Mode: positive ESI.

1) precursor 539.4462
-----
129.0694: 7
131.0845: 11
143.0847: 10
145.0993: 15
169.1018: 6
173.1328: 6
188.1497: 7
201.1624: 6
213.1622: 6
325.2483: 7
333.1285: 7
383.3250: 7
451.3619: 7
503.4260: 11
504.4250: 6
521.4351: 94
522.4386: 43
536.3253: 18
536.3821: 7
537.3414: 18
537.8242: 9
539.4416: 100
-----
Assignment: Tentative composition C36H59O3+. Confidence 0.80. tR 5.8 min.
Fragment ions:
129.0694 C10H9+
131.0845 C10H11+
143.0847 C11H11+
201.1624 C15H21+
213.1622 C16H21+
521.4351 C36H57O2+
539.4416 C36H59O3+ (precursor)

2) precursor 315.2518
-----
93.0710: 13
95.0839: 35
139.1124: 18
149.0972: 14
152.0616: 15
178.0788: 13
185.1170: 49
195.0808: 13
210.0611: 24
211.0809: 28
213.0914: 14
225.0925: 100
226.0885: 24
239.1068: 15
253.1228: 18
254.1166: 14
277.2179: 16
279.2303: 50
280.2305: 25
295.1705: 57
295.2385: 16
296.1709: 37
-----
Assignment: Tentative composition C18H35O4+. A better scan would help confirm this. Some main peaks are unassigned, so the spectrum may be mixed. tR 4.9 min.

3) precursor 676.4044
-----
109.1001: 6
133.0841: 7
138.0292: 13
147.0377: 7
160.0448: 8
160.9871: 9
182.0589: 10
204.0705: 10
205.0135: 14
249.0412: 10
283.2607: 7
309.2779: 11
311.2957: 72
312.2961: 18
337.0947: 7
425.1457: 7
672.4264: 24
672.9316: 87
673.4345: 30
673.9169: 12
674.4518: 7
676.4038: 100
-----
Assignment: Low-mass fragments fit 138.0292 C5H4N3O2+, 109.1001 C8H13+. tR 7.6 min.

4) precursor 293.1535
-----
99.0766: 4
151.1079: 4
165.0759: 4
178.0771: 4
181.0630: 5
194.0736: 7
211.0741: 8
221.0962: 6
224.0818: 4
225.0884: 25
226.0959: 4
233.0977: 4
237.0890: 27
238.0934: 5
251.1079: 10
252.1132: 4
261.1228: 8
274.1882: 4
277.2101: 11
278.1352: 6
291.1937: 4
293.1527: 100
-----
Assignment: Tentative composition C20H21O2+. tR 5.3 min.

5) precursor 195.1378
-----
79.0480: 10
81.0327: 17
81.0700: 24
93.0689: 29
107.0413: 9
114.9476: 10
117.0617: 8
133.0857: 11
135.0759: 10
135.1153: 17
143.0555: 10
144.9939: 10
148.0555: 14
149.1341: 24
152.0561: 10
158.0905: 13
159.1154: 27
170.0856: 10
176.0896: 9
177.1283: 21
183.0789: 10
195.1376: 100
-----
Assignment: Composition C12H19O2+; not identified further. tR 5.1 min.

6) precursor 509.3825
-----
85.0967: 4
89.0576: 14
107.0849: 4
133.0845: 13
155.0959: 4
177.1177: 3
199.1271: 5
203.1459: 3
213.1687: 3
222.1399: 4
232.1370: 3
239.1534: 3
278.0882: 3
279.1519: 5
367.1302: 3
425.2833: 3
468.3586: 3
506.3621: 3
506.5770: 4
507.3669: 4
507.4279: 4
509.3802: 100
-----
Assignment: Tentative composition C30H53O6+. tR 8.1 min.

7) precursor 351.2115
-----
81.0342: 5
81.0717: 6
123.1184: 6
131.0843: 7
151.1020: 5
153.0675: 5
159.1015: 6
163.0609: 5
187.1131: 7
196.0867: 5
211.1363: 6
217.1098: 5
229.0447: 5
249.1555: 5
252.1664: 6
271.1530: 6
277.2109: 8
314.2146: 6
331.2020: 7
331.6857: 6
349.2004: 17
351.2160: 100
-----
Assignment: Precursor loses C2H2O3 to 277.2109. Low-mass fragments fit 159.1015 C8H15O3+, 131.0843 C10H11+. tR 4.8 min.

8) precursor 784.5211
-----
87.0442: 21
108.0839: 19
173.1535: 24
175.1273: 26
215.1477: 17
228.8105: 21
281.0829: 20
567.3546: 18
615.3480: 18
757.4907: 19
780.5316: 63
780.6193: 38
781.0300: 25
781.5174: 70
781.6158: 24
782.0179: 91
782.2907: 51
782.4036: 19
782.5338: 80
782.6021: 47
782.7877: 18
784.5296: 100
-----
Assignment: Low-mass fragments fit 173.1535 C10H21O2+, 87.0442 C4H7O2+. tR 9.5 min.

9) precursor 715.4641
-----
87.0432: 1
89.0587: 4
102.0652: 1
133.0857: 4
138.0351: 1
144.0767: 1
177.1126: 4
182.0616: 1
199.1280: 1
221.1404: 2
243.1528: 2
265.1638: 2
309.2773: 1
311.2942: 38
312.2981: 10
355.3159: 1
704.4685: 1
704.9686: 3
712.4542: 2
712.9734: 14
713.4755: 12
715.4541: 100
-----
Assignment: Low-mass fragments fit 133.0857 C6H13O3+, 89.0587 C4H9O2+. tR 7.6 min.

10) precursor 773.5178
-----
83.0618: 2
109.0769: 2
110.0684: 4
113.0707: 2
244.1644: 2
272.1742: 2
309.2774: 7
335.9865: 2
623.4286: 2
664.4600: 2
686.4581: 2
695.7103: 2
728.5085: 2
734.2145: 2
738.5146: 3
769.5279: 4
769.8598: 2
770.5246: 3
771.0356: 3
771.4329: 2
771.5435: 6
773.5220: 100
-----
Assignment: Low-mass fragments fit 113.0707 C5H9N2O+. tR 10.1 min.

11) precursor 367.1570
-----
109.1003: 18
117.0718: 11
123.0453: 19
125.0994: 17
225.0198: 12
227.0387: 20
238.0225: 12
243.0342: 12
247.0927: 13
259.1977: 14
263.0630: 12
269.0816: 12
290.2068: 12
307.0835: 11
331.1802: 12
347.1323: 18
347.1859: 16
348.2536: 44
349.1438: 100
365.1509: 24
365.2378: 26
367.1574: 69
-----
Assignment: Precursor loses HCl to 331.1802. Low-mass fragments fit 109.1003 C8H13+. tR 4.8 min.

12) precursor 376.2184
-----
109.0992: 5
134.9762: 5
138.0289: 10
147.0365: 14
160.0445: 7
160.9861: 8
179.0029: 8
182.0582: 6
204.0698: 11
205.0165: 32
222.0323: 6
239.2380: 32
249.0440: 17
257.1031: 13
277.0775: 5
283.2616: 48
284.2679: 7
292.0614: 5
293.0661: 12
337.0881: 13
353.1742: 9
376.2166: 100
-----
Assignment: Low-mass fragments fit 138.0289 C5H4N3O2+. tR 7.3 min.

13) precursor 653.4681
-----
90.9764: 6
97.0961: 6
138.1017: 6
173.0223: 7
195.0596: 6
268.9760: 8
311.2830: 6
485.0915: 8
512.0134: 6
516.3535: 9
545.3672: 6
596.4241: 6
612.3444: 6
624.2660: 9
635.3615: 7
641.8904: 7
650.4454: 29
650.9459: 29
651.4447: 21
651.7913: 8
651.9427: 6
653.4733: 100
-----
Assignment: Low-mass fragments fit 138.1017 C7H12N3+. tR 10.2 min.

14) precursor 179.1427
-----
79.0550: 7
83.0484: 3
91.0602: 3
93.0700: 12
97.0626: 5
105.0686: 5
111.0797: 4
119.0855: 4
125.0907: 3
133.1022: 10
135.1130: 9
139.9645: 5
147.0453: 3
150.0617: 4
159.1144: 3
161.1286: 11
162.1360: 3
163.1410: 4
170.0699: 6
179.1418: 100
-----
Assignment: Composition C12H19O+; not identified further. Possibly formed in the source. tR 5.9 min.

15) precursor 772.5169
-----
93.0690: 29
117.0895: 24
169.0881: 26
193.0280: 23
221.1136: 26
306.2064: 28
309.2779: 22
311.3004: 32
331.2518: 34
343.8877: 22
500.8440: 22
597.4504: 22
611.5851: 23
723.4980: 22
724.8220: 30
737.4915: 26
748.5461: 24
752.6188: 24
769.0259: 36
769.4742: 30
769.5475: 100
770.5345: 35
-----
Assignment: Low-mass fragments fit 93.0690 C7H9+. tR 9.6 min.

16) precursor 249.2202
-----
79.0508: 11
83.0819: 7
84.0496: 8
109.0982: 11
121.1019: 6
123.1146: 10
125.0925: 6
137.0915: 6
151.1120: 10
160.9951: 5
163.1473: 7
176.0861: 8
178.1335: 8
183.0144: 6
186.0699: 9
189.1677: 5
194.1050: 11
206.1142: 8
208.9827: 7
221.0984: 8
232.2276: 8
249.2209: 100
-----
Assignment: Tentative composition C17H29O+. A better scan would help confirm this. tR 6.0 min.

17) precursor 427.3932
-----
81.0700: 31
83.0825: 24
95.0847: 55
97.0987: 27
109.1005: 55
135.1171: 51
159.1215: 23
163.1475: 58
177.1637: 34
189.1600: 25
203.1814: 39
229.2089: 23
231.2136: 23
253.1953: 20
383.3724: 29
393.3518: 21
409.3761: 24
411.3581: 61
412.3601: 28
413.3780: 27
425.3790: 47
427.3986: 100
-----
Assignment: Low-mass fragments fit 163.1475 C12H19+, 109.1005 C8H13+, 95.0847 C7H11+, 81.0700 C6H9+. tR 8.5 min.

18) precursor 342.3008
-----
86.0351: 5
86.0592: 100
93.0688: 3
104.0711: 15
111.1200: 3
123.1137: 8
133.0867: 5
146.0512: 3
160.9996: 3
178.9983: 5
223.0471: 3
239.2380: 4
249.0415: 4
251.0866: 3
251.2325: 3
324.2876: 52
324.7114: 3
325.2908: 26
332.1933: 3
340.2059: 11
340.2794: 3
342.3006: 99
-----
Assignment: Likely formula C20H39NO3 ([M+H]+, ion C20H40NO3+). A better scan would help confirm this. Confidence 0.70. tR 6.9 min.
Fragment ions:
86.0592 C4H8NO+
104.0711 C4H10NO2+
324.2876 C20H38NO2+
342.3006 C20H40NO3+ (precursor)

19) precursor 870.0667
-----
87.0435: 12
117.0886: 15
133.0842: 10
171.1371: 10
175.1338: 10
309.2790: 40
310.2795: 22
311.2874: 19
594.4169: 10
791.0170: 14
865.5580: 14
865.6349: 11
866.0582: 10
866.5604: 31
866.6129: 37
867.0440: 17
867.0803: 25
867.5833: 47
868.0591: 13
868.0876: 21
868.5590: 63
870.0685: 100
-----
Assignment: Low-mass fragments fit 171.1371 C10H19O2+, 87.0435 C4H7O2+. tR 8.8 min.

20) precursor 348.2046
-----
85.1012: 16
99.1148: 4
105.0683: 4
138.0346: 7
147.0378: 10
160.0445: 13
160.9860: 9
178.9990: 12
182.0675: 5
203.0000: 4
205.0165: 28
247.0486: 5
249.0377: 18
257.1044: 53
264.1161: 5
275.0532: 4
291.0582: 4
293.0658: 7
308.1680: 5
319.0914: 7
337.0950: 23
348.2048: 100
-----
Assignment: Low-mass fragments fit 85.1012 C6H13+. tR 6.6 min.
